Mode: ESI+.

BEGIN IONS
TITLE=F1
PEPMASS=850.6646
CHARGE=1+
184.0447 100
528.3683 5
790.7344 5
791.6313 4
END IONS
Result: The ion is C50H93NO7P+. This scan alone may not settle the call. RT = 1388 s

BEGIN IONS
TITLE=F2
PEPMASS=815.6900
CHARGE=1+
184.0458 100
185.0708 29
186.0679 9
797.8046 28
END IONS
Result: Ion formula probably C47H94N2O6P+. The selected precursor is its M+2 isotope peak. RT = 1392 s

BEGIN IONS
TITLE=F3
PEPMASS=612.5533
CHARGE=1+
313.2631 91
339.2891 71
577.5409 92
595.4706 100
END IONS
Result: The ion is C37H74NO5+. This scan alone may not settle the call. RT = 1394 s

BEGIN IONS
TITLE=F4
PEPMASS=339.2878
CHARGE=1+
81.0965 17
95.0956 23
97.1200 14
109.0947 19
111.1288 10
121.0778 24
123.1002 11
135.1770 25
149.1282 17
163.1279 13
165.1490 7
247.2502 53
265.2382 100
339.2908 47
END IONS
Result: The ion is C21H39O3+. This scan alone may not settle the call. Much of the strong signal is not assigned to this ion. RT = 1396 s

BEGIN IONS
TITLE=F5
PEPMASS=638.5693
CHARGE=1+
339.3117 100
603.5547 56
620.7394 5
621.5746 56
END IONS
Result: Ion formula probably C39H76NO5+. Likely class: Glycerolipids. This scan alone may not settle the call. Confidence 0.81. RT = 1398 s.
Fragment ions: 603.5547: C39H73NO3+•

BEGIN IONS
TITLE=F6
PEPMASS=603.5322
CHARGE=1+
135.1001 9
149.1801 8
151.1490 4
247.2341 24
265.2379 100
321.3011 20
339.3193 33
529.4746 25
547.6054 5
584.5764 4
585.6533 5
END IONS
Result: Ion formula probably C39H71O4+. Much of the strong signal is not assigned to this ion. RT = 1398 s

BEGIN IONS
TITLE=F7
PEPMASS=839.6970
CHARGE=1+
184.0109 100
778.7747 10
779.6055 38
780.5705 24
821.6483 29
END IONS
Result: Ion formula probably C49H96N2O6P+. This scan alone may not settle the call. RT = 1398 s

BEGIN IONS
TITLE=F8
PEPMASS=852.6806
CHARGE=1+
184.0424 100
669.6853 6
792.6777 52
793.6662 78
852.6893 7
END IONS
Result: A weak lead: PC O-42:4, C50H94NO7P, [M+H]+. This scan alone may not settle the call. Confidence 0.69. RT = 1398 s.
Fragment ions: 793.6662: C48H92NO5P+• | 852.6893: C50H95NO7P+ precursor

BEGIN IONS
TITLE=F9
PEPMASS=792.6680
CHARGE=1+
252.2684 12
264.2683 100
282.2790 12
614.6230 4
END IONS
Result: Probably HexCer 42:2;O2, C48H91NO8, as [M+H-H2O]+. Confidence 0.82. RT = 1407 s.
Fragment ions: 252.2684: C17H34N+ | 264.2683: C18H34N+ | 282.2790: C18H36NO+ | 614.6230: C42H80NO+

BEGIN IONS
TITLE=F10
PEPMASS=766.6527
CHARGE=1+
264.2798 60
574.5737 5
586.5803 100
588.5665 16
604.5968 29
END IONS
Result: The ion is C46H88NO7+. This scan alone may not settle the call. RT = 1409 s

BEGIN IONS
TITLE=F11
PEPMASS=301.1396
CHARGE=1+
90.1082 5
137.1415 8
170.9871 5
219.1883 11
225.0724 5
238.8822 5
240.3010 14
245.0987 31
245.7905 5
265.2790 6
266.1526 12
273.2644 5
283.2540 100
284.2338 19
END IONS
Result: The ion is C16H22NaO4+. This ion alone may not settle the call. RT = 1411 s

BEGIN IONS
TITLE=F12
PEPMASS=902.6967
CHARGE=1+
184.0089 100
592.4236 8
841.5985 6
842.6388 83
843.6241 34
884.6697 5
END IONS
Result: Ion formula probably C54H97NO7P+. This scan alone may not settle the call. Confidence 0.71. RT = 1413 s.
Fragment ions: 842.6388: C51H89NO6P+ (C3H8O lost) | 843.6241: C51H88O7P+ (C3H9N lost)

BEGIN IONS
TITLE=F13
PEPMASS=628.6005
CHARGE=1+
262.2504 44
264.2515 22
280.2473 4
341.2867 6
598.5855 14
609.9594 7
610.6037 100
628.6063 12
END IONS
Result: Ion formula probably C42H78NO2+. This scan alone may not settle the call. Much of the strong signal is not assigned to this ion. RT = 1416 s

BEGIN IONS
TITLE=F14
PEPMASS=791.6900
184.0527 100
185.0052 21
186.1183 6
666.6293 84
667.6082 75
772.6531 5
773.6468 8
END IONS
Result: Ion formula probably C45H94N2O6P+. The selected precursor is its M+2 isotope peak. Confidence 0.52. RT = 1416 s

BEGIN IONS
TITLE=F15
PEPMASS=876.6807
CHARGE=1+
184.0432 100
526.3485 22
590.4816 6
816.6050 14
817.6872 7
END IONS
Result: Ion formula probably C52H95NO7P+. This scan alone may not settle the call. Confidence 0.75. RT = 1419 s

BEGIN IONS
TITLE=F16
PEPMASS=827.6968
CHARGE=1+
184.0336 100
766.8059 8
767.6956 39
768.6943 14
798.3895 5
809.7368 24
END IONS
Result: Ion formula probably C48H96N2O6P+. This scan alone may not settle the call. Much of the strong signal is not assigned to this ion. RT = 1423 s

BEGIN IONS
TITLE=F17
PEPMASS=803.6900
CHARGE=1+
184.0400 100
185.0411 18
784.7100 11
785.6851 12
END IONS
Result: Ion formula probably C46H94N2O6P+. The selected precursor is its M+2 isotope peak. Confidence 0.54. RT = 1430 s

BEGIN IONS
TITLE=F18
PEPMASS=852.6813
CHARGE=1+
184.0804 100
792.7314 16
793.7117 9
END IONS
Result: Ion formula probably C50H95NO7P+. This scan alone may not settle the call. RT = 1432 s

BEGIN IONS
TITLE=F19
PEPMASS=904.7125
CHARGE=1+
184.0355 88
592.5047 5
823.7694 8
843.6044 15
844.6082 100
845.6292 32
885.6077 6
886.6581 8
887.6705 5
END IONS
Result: Ion formula probably C54H99NO7P+. This scan alone may not settle the call. RT = 1433 s

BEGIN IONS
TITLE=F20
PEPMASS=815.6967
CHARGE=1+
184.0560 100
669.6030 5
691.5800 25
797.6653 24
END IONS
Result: Ion formula probably C47H96N2O6P+. Much of the strong signal is not assigned to this ion. RT = 1436 s

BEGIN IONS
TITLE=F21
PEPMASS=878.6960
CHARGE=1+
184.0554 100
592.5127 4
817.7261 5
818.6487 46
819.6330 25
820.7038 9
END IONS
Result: Ion formula probably C52H97NO7P+. This scan alone may not settle the call. Much of the strong signal is not assigned to this ion. RT = 1437 s

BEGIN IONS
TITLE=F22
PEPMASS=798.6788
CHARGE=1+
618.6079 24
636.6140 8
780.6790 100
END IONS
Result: The ion is C47H92NO8+. This scan alone may not settle the call. RT = 1438 s

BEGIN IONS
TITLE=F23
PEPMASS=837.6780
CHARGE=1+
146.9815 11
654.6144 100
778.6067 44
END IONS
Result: Probably SM 42:1;O2, C47H95N2O6P, as [M+Na]+. Confidence 0.83. RT = 1450 s.
Fragment ions: 146.9815: C2H5NaO4P+ | 778.6067: C44H86NNaO6P+ (C3H9N lost)

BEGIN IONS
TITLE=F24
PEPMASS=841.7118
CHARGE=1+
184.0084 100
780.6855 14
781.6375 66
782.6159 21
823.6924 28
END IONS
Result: The ion is C49H98N2O6P+. This scan alone may not settle the call. RT = 1457 s

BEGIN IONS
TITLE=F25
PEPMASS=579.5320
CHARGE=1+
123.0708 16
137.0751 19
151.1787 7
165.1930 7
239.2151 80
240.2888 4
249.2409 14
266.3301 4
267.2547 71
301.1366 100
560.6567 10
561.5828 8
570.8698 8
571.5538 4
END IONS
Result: The ion is C37H71O4+. This scan alone may not settle the call. RT = 1458 s

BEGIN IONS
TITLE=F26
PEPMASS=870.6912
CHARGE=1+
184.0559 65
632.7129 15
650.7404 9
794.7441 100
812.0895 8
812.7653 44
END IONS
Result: Ion formula probably C50H97NO8P+. This scan alone may not settle the call. Much of the strong signal is not assigned to this ion. RT = 1460 s

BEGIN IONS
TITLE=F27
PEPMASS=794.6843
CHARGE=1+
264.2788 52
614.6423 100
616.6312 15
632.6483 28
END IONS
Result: The ion is C48H92NO7+. This scan alone may not settle the call. RT = 1461 s

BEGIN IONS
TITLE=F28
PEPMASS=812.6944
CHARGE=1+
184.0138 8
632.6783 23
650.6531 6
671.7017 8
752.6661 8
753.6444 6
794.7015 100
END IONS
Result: The ion is C48H94NO8+. This scan alone may not settle the call. Much of the strong signal is not assigned to this ion. RT = 1472 s

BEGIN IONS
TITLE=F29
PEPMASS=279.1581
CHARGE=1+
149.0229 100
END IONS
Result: Likely formula C16H22O4 ([M+H]+, ion C16H23O4+). Likely class: Benzene and substituted derivatives. This scan alone may not settle the call. Confidence 0.76. RT = 1478 s.
Structure candidates for C16H22O4 [M+H]+, most likely first: Dibutyl phthalate, CCCCOC(=O)c1ccccc1C(=O)OCCCC, p=25% | Diisobutyl phthalate, CC(C)COC(=O)c1ccccc1C(=O)OCC(C)C, p=6% | Octyl hydrogen phthalate, CCCCCCCCOC(=O)c1ccccc1C(=O)O, p=6% | not listed, p=63%
Fragment ions: 149.0229: C8H5O3+

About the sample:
Mass spectrometer: LTQ Velos ETD
Sample: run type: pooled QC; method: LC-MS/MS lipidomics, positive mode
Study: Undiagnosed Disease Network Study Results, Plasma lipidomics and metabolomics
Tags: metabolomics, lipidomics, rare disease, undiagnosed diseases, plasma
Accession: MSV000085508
